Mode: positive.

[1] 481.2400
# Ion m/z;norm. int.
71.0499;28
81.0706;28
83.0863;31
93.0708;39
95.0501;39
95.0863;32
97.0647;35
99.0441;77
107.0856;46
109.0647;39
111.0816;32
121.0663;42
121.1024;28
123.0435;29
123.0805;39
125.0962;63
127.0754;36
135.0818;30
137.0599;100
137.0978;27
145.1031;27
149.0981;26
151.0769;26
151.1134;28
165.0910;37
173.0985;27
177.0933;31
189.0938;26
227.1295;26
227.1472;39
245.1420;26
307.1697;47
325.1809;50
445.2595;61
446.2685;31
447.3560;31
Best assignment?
By mass alone: 107.0856 C8H11+, 95.0863 C7H11+, 93.0708 C7H9+, 83.0863 C6H11+, 81.0706 C6H9+. No formula scored well. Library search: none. Eluted at 188 s.

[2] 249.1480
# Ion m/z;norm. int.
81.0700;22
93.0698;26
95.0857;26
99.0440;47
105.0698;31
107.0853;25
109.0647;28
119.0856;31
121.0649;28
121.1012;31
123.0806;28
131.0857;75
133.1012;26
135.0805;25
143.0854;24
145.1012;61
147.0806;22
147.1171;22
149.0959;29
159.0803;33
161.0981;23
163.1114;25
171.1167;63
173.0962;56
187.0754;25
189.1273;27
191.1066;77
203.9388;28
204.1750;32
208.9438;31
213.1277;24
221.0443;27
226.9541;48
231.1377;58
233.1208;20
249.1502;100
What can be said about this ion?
Composition C15H21O3+; not identified further. This scan alone may not settle the call. Confidence 0.93. Eluted at 173 s.
Assigned peaks: 81.0700: C6H9+; 93.0698: C7H9+; 95.0857: C7H11+; 99.0440: C5H7O2+; 105.0698: C8H9+; 107.0853: C8H11+; 109.0647: C7H9O+; 119.0856: C9H11+; 121.0649: C8H9O+; 131.0857: C10H11+; 133.1012: C10H13+; 143.0854: C11H11+; 145.1012: C11H13+; 147.0806: C10H11O+; 147.1171: C11H15+; 149.0959: C10H13O+; 159.0803: C11H11O+ (loss of C4H10O2); 163.1114: C11H15O+ (loss of C4H6O2); 171.1167: C13H15+ (loss of C2H6O3); 173.0962: C12H13O+ (loss of C3H8O2); 187.0754: C12H11O2+ (loss of C3H10O); 189.1273: C13H17O+ (loss of C2H4O2); 191.1066: C12H15O2+ (loss of C3H6O); 213.1277: C15H17O+ (loss of 2 H2O); 231.1377: C15H19O2+ (loss of H2O); 249.1502: C15H21O3+ (precursor)

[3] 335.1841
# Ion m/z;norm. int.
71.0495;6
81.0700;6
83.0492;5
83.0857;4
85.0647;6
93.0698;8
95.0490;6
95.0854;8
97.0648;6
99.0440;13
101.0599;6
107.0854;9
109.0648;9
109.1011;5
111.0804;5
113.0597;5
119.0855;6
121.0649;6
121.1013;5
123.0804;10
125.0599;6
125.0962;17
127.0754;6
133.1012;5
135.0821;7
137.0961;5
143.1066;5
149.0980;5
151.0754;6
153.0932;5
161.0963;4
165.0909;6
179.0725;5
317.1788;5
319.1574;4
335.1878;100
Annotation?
By mass alone: 83.0857 C6H11+. Formula candidates: C19H27O5+ (95% of fragment height). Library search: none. Eluted at 188 s.

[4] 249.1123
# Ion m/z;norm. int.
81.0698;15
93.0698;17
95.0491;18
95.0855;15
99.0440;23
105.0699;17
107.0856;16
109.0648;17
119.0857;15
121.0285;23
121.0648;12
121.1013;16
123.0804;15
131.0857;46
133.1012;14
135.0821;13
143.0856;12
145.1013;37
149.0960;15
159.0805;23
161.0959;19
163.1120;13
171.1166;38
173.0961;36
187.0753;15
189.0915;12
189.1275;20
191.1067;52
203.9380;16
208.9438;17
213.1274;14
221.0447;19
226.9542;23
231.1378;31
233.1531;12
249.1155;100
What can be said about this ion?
Neutral losses: C2H4O2 to 189.0915, C3H2O3 to 163.1120. Formula candidates: C14H17O4+ (77% of fragment height). Assuming C14H17O4+: peaks explained: 191.1067 C12H15O2+, 189.0915 C12H13O2+, 187.0753 C12H11O2+, 173.0961 C12H13O+, 171.1166 C13H15+, 163.1120 C11H15O+, 161.0959 C11H13O+, 159.0805 C11H11O+, 149.0960 C10H13O+, 145.1013 C11H13+, 143.0856 C11H11+, 133.1012 C10H13+, 131.0857 C10H11+, 121.0648 C8H9O+, 121.0285 C7H5O2+, 119.0857 C9H11+, 109.0648 C7H9O+, 107.0856 C8H11+, 105.0699 C8H9+, 99.0440 C5H7O2+, 95.0855 C7H11+, 95.0491 C6H7O+, 93.0698 C7H9+, 81.0698 C6H9+. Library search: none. Eluted at 172 s.

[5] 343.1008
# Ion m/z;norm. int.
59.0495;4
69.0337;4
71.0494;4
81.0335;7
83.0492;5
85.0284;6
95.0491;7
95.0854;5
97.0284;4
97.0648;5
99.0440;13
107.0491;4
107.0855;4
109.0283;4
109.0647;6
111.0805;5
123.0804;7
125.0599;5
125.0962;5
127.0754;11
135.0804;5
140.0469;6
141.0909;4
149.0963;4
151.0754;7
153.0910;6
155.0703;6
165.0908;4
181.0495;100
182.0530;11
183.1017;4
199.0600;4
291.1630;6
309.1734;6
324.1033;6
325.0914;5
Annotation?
Best ion formula, uncertain: C15H19O9+. Confidence 0.53. Eluted at 167 s.
Assigned peaks: 59.0495: C3H7O+; 69.0337: C4H5O+; 71.0494: C4H7O+; 81.0335: C5H5O+; 83.0492: C5H7O+; 85.0284: C4H5O2+; 95.0491: C6H7O+; 95.0854: C7H11+; 97.0648: C6H9O+; 99.0440: C5H7O2+; 107.0855: C8H11+; 109.0647: C7H9O+; 111.0805: C7H11O+; 125.0599: C7H9O2+; 127.0754: C7H11O2+; 141.0909: C8H13O2+; 149.0963: C10H13O+; 151.0754: C9H11O2+; 153.0910: C9H13O2+; 155.0703: C8H11O3+; 181.0495: C9H9O4+; 199.0600: C9H11O5+; 325.0914: C15H17O8+ (loss of H2O)

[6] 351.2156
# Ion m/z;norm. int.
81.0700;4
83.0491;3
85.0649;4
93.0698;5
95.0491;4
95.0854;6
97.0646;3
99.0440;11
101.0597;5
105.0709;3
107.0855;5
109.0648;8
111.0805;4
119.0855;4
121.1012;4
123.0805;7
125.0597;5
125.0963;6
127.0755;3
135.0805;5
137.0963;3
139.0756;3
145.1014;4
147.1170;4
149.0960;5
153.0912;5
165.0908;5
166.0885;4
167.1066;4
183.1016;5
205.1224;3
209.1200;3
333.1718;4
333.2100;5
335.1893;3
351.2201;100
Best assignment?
Ion C20H31O5+, likely [M+H]+ of C20H30O5; structure open. Confidence 0.79. Eluted at 186 s.
Assigned peaks: 81.0700: C6H9+; 83.0491: C5H7O+; 85.0649: C5H9O+; 93.0698: C7H9+; 95.0491: C6H7O+; 95.0854: C7H11+; 97.0646: C6H9O+; 99.0440: C5H7O2+; 101.0597: C5H9O2+; 105.0709: C8H9+; 107.0855: C8H11+; 109.0648: C7H9O+; 111.0805: C7H11O+; 119.0855: C9H11+; 125.0597: C7H9O2+; 127.0755: C7H11O2+; 137.0963: C9H13O+; 139.0756: C8H11O2+; 145.1014: C11H13+; 147.1170: C11H15+; 149.0960: C10H13O+; 153.0912: C9H13O2+; 165.0908: C10H13O2+; 167.1066: C10H15O2+; 183.1016: C10H15O3+; 205.1224: C13H17O2+; 351.2201: C20H31O5+ (precursor)

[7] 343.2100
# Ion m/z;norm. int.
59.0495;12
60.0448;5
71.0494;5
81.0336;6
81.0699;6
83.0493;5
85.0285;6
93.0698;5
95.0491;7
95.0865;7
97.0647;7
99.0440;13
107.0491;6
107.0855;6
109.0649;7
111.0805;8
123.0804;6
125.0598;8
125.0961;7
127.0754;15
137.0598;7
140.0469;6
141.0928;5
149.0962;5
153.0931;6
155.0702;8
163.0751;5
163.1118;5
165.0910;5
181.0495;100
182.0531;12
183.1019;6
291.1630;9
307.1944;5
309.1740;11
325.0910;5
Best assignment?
Ion C18H31O6+, likely [M+H]+ of C18H30O6; structure open. This scan alone may not settle the call. Confidence 0.73. Eluted at 172 s.
Assigned peaks: 59.0495: C3H7O+; 71.0494: C4H7O+; 81.0336: C5H5O+; 81.0699: C6H9+; 83.0493: C5H7O+; 85.0285: C4H5O2+; 93.0698: C7H9+; 95.0491: C6H7O+; 95.0865: C7H11+; 97.0647: C6H9O+; 99.0440: C5H7O2+; 107.0491: C7H7O+; 107.0855: C8H11+; 109.0649: C7H9O+; 111.0805: C7H11O+; 125.0598: C7H9O2+; 127.0754: C7H11O2+; 137.0598: C8H9O2+; 149.0962: C10H13O+; 155.0702: C8H11O3+; 163.0751: C10H11O2+; 163.1118: C11H15O+; 165.0910: C10H13O2+; 181.0495: C9H9O4+; 183.1019: C10H15O3+

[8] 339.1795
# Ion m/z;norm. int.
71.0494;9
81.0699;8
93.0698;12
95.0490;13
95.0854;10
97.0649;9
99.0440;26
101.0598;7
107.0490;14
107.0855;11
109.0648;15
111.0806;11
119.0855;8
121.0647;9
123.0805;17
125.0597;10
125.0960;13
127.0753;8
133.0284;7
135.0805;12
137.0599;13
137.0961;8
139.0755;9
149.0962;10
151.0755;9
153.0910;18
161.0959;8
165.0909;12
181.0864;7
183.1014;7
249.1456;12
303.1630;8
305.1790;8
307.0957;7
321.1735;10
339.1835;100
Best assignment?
Formula candidates: C18H27O6+ (91% of fragment height). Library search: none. Eluted at 161 s.

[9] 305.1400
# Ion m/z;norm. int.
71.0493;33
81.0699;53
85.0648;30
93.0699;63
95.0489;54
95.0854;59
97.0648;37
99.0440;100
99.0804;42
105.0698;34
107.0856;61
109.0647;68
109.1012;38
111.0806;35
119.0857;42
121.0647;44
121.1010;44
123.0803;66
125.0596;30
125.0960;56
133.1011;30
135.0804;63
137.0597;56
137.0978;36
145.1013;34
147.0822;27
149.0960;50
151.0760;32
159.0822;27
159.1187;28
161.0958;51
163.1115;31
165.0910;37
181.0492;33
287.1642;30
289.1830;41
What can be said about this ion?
Neutral losses: C6H10O4 to 159.0822. By mass alone: 145.1013 C11H13+, 119.0857 C9H11+. Formula candidates: C18H17N4O+ (96% of fragment height); C17H21O5+ (96% of fragment height). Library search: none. Eluted at 184 s.

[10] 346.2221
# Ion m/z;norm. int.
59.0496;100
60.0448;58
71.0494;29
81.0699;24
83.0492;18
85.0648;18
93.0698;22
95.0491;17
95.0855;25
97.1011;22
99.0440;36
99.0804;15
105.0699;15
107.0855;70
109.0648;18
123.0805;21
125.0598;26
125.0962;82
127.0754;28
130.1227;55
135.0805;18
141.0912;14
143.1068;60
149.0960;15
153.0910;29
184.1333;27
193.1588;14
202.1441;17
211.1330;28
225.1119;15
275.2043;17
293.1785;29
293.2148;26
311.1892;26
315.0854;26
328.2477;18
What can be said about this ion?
Best ion formula, uncertain: C17H32NO6+. Confidence 0.81. Eluted at 177 s.
Assigned peaks: 59.0496: C3H7O+; 71.0494: C4H7O+; 81.0699: C6H9+; 83.0492: C5H7O+; 85.0648: C5H9O+; 93.0698: C7H9+; 95.0491: C6H7O+; 95.0855: C7H11+; 97.1011: C7H13+; 99.0440: C5H7O2+; 99.0804: C6H11O+; 105.0699: C8H9+; 107.0855: C8H11+; 109.0648: C7H9O+; 125.0598: C7H9O2+; 127.0754: C7H11O2+; 141.0912: C8H13O2+; 143.1068: C8H15O2+; 149.0960: C10H13O+; 153.0910: C9H13O2+; 184.1333: C10H18NO2+; 193.1588: C13H21O+; 202.1441: C10H20NO3+; 211.1330: C12H19O3+

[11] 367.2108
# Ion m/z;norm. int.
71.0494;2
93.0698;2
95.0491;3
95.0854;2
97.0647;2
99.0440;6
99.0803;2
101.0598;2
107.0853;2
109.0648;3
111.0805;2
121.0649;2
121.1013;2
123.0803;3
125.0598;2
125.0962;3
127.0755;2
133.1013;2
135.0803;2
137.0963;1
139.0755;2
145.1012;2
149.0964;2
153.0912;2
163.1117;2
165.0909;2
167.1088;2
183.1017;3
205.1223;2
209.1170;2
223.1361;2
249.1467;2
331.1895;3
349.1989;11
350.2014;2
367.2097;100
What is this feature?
Best ion formula, uncertain: C18H32NaO6+. Confidence 0.77. Eluted at 168 s.
Assigned peaks: 71.0494: C4H7O+; 93.0698: C7H9+; 95.0491: C6H7O+; 95.0854: C7H11+; 97.0647: C6H9O+; 99.0440: C5H7O2+; 99.0803: C6H11O+; 101.0598: C5H9O2+; 107.0853: C8H11+; 109.0648: C7H9O+; 111.0805: C7H11O+; 121.0649: C8H9O+; 125.0598: C7H9O2+; 127.0755: C7H11O2+; 133.1013: C10H13+; 137.0963: C9H13O+; 139.0755: C8H11O2+; 145.1012: C11H13+; 149.0964: C10H13O+; 153.0912: C9H13O2+; 163.1117: C11H15O+; 165.0909: C10H13O2+; 183.1017: C10H15O3+; 209.1170: C12H17O3+; 349.1989: C18H30NaO5+ (loss of H2O); 367.2097: C18H32NaO6+ (precursor)

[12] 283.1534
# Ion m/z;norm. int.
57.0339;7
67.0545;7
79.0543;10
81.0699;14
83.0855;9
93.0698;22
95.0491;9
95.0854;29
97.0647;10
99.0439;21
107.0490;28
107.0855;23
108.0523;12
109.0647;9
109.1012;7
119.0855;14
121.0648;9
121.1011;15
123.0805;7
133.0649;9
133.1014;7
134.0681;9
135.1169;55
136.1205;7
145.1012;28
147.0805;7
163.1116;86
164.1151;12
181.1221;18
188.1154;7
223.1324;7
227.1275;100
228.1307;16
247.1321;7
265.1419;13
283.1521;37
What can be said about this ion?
Ion C15H23O5+, likely [M+H]+ of C15H22O5; structure open. Confidence 0.78. Eluted at 182 s.
Assigned peaks: 57.0339: C3H5O+; 67.0545: C5H7+; 79.0543: C6H7+; 81.0699: C6H9+; 83.0855: C6H11+; 93.0698: C7H9+; 95.0491: C6H7O+; 95.0854: C7H11+; 97.0647: C6H9O+; 99.0439: C5H7O2+; 107.0490: C7H7O+; 107.0855: C8H11+; 109.0647: C7H9O+; 109.1012: C8H13+; 119.0855: C9H11+; 121.0648: C8H9O+; 133.0649: C9H9O+; 133.1014: C10H13+; 135.1169: C10H15+; 145.1012: C11H13+; 147.0805: C10H11O+; 163.1116: C11H15O+; 181.1221: C11H17O2+; 223.1324: C13H19O3+ (loss of C2H4O2); 227.1275: C12H19O4+ (loss of C3H4O); 247.1321: C15H19O3+ (loss of 2 H2O); 265.1419: C15H21O4+ (loss of H2O); 283.1521: C15H23O5+ (precursor)

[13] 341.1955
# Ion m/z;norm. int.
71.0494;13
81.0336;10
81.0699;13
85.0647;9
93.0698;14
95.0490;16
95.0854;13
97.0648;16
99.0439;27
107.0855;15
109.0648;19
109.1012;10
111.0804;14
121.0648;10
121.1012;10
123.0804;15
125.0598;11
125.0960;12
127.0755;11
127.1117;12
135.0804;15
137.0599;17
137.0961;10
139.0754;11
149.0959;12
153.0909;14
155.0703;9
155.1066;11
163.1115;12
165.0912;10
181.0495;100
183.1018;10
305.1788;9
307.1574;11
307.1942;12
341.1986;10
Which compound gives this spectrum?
Best ion formula, uncertain: C18H29O6+. This ion alone may not settle the call. Confidence 0.72. Eluted at 184 s.
Assigned peaks: 71.0494: C4H7O+; 81.0336: C5H5O+; 81.0699: C6H9+; 85.0647: C5H9O+; 93.0698: C7H9+; 95.0490: C6H7O+; 95.0854: C7H11+; 97.0648: C6H9O+; 99.0439: C5H7O2+; 107.0855: C8H11+; 109.0648: C7H9O+; 109.1012: C8H13+; 111.0804: C7H11O+; 121.0648: C8H9O+; 125.0598: C7H9O2+; 127.0755: C7H11O2+; 127.1117: C8H15O+; 137.0599: C8H9O2+; 137.0961: C9H13O+; 139.0754: C8H11O2+; 149.0959: C10H13O+; 153.0909: C9H13O2+; 155.0703: C8H11O3+; 155.1066: C9H15O2+; 163.1115: C11H15O+; 165.0912: C10H13O2+; 181.0495: C9H9O4+; 183.1018: C10H15O3+; 341.1986: C18H29O6+ (precursor)

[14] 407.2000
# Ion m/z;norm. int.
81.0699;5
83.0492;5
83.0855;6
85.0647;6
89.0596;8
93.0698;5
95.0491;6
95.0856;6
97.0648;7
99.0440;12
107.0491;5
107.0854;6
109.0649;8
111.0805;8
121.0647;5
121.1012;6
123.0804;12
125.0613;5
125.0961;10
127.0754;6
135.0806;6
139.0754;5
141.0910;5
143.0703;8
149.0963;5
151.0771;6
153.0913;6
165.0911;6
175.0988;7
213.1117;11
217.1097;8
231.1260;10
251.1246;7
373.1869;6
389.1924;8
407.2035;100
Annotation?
Ion C20H32NaO7+, likely [M+Na]+ of C20H32O7; structure open. This scan alone may not settle the call. Confidence 0.83. Eluted at 189 s.
Assigned peaks: 81.0699: C6H9+; 83.0492: C5H7O+; 83.0855: C6H11+; 85.0647: C5H9O+; 89.0596: C4H9O2+; 93.0698: C7H9+; 95.0491: C6H7O+; 95.0856: C7H11+; 97.0648: C6H9O+; 99.0440: C5H7O2+; 107.0491: C7H7O+; 107.0854: C8H11+; 109.0649: C7H9O+; 111.0805: C7H11O+; 121.0647: C8H9O+; 125.0613: C7H9O2+; 127.0754: C7H11O2+; 139.0754: C8H11O2+; 141.0910: C8H13O2+; 143.0703: C7H11O3+; 149.0963: C10H13O+; 153.0913: C9H13O2+; 165.0911: C10H13O2+; 251.1246: C12H20NaO4+; 389.1924: C20H30NaO6+ (loss of H2O); 407.2035: C20H32NaO7+ (precursor)

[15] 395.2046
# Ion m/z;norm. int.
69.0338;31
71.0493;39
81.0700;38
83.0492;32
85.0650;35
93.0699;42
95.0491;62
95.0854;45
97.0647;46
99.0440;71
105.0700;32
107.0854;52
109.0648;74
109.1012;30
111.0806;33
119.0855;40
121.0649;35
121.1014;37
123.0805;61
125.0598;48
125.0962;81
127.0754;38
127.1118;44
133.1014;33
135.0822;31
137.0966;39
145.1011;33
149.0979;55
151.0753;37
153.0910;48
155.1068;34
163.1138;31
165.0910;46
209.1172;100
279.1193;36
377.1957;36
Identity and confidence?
Neutral losses: H2O to 377.1957. Formula candidates: C21H31O7+ (95% of fragment height). If right, neutral C21H30O7, [M+H]+. Assuming C21H31O7+: assigned ions: 377.1957 C21H29O6+, 209.1172 C12H17O3+, 165.0910 C10H13O2+, 155.1068 C9H15O2+, 153.0910 C9H13O2+, 151.0753 C9H11O2+, 145.1011 C11H13+, 137.0966 C9H13O+, 133.1014 C10H13+, 127.1118 C8H15O+, 127.0754 C7H11O2+, 125.0598 C7H9O2+, 121.0649 C8H9O+, 119.0855 C9H11+, 111.0806 C7H11O+, 109.1012 C8H13+, 109.0648 C7H9O+, 107.0854 C8H11+, 105.0700 C8H9+, 99.0440 C5H7O2+, 97.0647 C6H9O+, 95.0854 C7H11+, 95.0491 C6H7O+, 93.0699 C7H9+, 85.0650 C5H9O+, 83.0492 C5H7O+, 81.0700 C6H9+, 71.0493 C4H7O+, 69.0338 C4H5O+. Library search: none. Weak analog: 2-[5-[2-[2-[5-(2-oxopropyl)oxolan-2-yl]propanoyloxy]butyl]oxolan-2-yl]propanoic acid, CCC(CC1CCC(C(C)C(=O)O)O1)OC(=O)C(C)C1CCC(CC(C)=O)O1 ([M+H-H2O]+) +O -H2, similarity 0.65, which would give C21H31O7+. Eluted at 172 s.

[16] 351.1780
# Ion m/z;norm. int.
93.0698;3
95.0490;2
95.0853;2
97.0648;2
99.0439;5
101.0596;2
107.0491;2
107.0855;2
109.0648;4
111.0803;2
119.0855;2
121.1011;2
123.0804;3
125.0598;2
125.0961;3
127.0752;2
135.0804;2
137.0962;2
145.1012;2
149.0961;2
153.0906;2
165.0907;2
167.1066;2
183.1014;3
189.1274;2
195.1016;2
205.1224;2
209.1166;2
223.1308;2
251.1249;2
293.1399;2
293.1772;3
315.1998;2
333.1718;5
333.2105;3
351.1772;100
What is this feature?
Ion C17H28NaO6+, likely [M+Na]+ of C17H28O6; structure open. This scan alone may not settle the call. Confidence 0.75. Eluted at 165 s.
Assigned peaks: 93.0698: C7H9+; 95.0490: C6H7O+; 95.0853: C7H11+; 97.0648: C6H9O+; 99.0439: C5H7O2+; 101.0596: C5H9O2+; 107.0491: C7H7O+; 107.0855: C8H11+; 109.0648: C7H9O+; 111.0803: C7H11O+; 119.0855: C9H11+; 125.0598: C7H9O2+; 127.0752: C7H11O2+; 137.0962: C9H13O+; 145.1012: C11H13+; 149.0961: C10H13O+; 153.0906: C9H13O2+; 165.0907: C10H13O2+; 167.1066: C10H15O2+; 183.1014: C10H15O3+; 189.1274: C13H17O+; 195.1016: C11H15O3+; 205.1224: C13H17O2+; 251.1249: C12H20NaO4+; 293.1772: C17H25O4+ (loss of H3NaO2); 351.1772: C17H28NaO6+ (precursor)

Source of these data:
Species: Homo sapiens
Instrument: Q Exactive
Preparation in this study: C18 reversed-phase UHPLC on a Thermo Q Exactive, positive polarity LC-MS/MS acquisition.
Material: feces
Method: C18 RP-UHPLC, positive mode, Q Exactive
Data set: ONR HumanStudy
